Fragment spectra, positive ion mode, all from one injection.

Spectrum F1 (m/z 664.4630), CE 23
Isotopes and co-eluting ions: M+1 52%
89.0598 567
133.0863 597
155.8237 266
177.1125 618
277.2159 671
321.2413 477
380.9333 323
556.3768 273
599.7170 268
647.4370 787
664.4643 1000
[M+NH4]+ of C34H62O11; best candidate, uncertain: Oxtoxynol-10, CC(C)(C)CC(C)(C)c1ccc(OCCOCCOCCOCCOCCOCCOCCOCCOCCOCCO)cc1. Class: Benzene and substituted derivatives. Eluted at 3.3 min.
Peak assignments: 89.0598 = C4H9O2+; 133.0863 = C6H13O3+; 177.1125 = C8H17O4+; 277.2159 = C18H29O2+; 647.4370 = C34H63O11+ loss of NH3; 664.4643 = C34H66NO11+ (precursor)
Possible structures for C34H62O11 [M+NH4]+ (probability): 0.57 Oxtoxynol-10, CC(C)(C)CC(C)(C)c1ccc(OCCOCCOCCOCCOCCOCCOCCOCCOCCOCCO)cc1; 0.06 CCCCCCCCc1ccc(OCCOCCOCCOCCOCCOCCOCCOCCOCCOCCO)cc1; 0.04 CCCCCC(C)(C)c1ccc(OCCOCCOCCOCCOCCOCCOCCOCCOCCOCCO)cc1; 0.03 CC(C)(C)c1ccc(OCCOCCOCCOCCOCCOCCOCCOCCOCCOCCO)c(C(C)(C)C)c1; 0.30 none of these

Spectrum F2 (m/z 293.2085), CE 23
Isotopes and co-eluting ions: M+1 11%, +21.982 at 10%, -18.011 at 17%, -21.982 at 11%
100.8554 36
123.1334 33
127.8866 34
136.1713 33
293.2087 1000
Ion formula C16H30NaO3+; adduct and structure open. Another ion of the same compound would help confirm this. Eluted at 3.3 min.

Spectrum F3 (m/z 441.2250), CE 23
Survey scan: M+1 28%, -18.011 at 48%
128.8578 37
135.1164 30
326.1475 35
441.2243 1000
Tentative composition C24H34NaO6+. A better scan would help confirm this. Eluted at 3.3 min.

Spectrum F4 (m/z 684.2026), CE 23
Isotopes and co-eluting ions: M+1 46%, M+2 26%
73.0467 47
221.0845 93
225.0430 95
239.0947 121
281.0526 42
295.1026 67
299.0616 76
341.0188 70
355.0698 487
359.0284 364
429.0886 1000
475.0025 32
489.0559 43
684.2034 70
Likely siloxane background ion. Eluted at 3.3 min.

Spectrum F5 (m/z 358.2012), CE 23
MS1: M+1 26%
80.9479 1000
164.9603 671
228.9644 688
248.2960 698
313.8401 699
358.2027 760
Tentative composition C21H28NO4+. A better scan would help confirm this. Eluted at 3.3 min.

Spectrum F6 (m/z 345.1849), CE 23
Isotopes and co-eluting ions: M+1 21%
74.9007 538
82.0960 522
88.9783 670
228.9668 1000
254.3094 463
Tentative composition C24H25O2+. A better scan would help confirm this. Eluted at 3.3 min.

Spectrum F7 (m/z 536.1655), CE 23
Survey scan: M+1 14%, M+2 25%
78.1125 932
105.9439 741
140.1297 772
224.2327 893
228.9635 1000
Likely siloxane background ion. A better scan would help confirm this. Eluted at 3.3 min.

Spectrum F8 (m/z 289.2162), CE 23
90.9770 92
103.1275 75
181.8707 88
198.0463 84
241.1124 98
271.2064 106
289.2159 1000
Tentative composition C19H29O2+. The spectrum may be mixed. Eluted at 3.3 min.

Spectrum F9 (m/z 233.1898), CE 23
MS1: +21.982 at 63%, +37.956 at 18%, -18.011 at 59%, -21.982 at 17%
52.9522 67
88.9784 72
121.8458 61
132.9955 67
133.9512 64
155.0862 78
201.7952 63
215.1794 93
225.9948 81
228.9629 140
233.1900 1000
Tentative composition C16H25O+. A better scan would help confirm this. Eluted at 3.3 min.

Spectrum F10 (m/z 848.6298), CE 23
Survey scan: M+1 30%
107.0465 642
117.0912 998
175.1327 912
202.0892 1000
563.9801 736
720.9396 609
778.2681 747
Ion formula C42H90NO15+; adduct and structure open. A better scan would help confirm this. Some main peaks are unassigned, so the spectrum may be mixed. Eluted at 3.3 min.

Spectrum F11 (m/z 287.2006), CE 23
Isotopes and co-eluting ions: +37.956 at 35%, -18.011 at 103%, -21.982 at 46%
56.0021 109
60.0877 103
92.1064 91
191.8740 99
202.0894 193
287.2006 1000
Ion formula C19H27O2+; adduct and structure open. A better scan would help confirm this. Eluted at 3.3 min.

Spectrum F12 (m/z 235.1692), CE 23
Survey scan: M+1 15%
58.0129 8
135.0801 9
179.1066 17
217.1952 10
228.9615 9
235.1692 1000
Ion formula C15H23O2+; adduct and structure open. Eluted at 3.4 min.

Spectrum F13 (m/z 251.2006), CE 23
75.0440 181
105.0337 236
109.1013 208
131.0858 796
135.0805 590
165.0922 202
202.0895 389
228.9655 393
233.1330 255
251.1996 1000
Tentative composition C16H27O2+. The spectrum may be mixed. Eluted at 3.4 min.
Peak assignments: 75.0440 = C3H7O2+; 105.0337 = C7H5O+; 109.1013 = C8H13+; 131.0858 = C10H11+; 135.0805 = C9H11O+; 251.1996 = C16H27O2+ (precursor)

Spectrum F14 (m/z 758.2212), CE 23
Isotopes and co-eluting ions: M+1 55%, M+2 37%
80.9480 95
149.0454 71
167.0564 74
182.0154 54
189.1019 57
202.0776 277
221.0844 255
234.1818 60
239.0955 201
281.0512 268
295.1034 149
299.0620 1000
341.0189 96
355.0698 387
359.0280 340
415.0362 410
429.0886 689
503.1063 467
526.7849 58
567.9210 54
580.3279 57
Formula: undetermined. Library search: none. Eluted at 3.4 min.

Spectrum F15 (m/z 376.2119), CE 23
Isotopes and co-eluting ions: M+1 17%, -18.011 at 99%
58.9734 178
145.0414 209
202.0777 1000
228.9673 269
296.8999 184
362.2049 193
Tentative composition C21H30NO5+. Another ion of the same compound would help confirm this. Some main peaks are unassigned, so the spectrum may be mixed. Eluted at 3.4 min.

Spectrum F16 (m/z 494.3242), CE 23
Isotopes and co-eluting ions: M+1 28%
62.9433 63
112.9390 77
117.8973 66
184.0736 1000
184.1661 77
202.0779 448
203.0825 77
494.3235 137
A weak lead: LPC 16:1, C24H48NO7P, [M+H]+. Eluted at 3.4 min.
Peak assignments: 184.0736 = C5H15NO4P+; 494.3235 = C24H49NO7P+ (precursor)

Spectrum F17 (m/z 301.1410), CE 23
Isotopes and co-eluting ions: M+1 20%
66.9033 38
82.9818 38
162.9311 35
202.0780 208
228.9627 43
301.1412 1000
Tentative composition C16H22NaO4+. A better scan would help confirm this. Eluted at 3.4 min.

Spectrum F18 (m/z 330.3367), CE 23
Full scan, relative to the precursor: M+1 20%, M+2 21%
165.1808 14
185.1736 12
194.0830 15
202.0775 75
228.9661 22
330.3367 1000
Tentative composition C20H44NO2+. Eluted at 3.4 min.

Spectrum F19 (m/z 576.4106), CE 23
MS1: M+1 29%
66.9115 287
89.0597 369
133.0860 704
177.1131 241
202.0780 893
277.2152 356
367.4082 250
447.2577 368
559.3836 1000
Likely Anapoe-X-114, CC(C)(C)CC(C)(C)c1ccc(OCCOCCOCCOCCOCCOCCOCCOCCO)cc1 (C30H54O9, [M+NH4]+). Eluted at 3.4 min.
Peak assignments: 89.0597 = C4H9O2+ (*CCOCCO); 133.0860 = C6H13O3+ (*CCOCCOCCO); 202.0780 = C16H10+•; 277.2152 = C18H29O2+ (*CCOCCOc1ccc(C(C)(C)CC(C)(C)C)cc1); 447.2577 = C22H39O9+ (*c1ccc(OCCOCCOCCOCCOCCOCCOCCOCCO)cc1); 559.3836 = C30H55O9+ loss of NH3
Possible structures for C30H54O9 [M+NH4]+ (probability): 0.70 Anapoe-X-114, CC(C)(C)CC(C)(C)c1ccc(OCCOCCOCCOCCOCCOCCOCCOCCO)cc1; 0.05 CCCCCCCCc1ccc(OCCOCCOCCOCCOCCOCCOCCOCCO)cc1; 0.25 none of these

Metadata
Organism or sample type: Homo sapiens
MS platform: Thermo Orbitrap Exploris 240
Preparation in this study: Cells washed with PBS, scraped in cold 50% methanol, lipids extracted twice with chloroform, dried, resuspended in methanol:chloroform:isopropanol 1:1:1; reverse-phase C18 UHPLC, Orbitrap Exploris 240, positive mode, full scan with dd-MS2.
Treatment: HCMV infection (TB40/E-GFP)
Time: 48 hours post infection
Strain: HFF-hTERT fibroblasts
Material: cultured fibroblast cells
Run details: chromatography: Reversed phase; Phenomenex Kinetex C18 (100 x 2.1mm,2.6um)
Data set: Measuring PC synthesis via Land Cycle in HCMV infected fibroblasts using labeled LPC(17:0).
